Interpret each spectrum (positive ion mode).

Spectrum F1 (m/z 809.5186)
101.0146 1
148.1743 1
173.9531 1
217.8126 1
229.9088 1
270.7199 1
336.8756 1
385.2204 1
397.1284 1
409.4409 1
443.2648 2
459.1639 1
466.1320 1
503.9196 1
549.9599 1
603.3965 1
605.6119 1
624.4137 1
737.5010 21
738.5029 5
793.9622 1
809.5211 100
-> Tentative composition C39H78NaO15+. Another ion of the same compound would help confirm this. Estimated probability 0.71. RT 1082 s.
Peak assignments: 809.5211: C39H78NaO15+ (precursor) | 385.2204: C20H33O7+

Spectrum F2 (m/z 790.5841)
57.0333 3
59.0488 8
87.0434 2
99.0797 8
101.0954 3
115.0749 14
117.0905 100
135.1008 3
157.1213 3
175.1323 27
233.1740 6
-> Likely CC(O)COC(C)COC(C)COC(C)COC(C)COC(C)COC(C)COC(C)COC(C)COC(C)COC(C)COC(C)COC(C)CO (C39H80O14, [M+NH4]+). Likely class: Organooxygen compounds. Estimated probability 0.75. RT 1086 s.
Structure candidates for C39H80O14 [M+NH4]+, most likely first: CC(O)COC(C)COC(C)COC(C)COC(C)COC(C)COC(C)COC(C)COC(C)COC(C)COC(C)COC(C)COC(C)CO 0.75 | something else 0.25
Peak assignments: 233.1740: C12H25O4+ | 175.1323: C9H19O3+ | 117.0905: C6H13O2+ | 115.0749: C6H11O2+ | 99.0797: C6H11O+ | 59.0488: C3H7O+

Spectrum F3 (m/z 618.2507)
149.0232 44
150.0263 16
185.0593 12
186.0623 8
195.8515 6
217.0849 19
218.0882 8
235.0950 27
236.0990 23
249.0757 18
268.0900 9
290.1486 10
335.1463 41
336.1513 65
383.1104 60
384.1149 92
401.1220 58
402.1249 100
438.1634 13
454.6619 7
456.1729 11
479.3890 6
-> Ion formula C31H40NO12+; adduct and structure open. This scan alone may not settle the call. RT 1085 s.

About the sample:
Source given for the study: environmental samples
Instrument: LTQ Orbitrap Elite
Extract: solid phase extraction, PPL 200 mg
Material: bulk seawater dissolved organic matter
Study: IIN - SeaScape2019 Bloom1+2 Bulk Water Community Metabolome (DOM)
Accession: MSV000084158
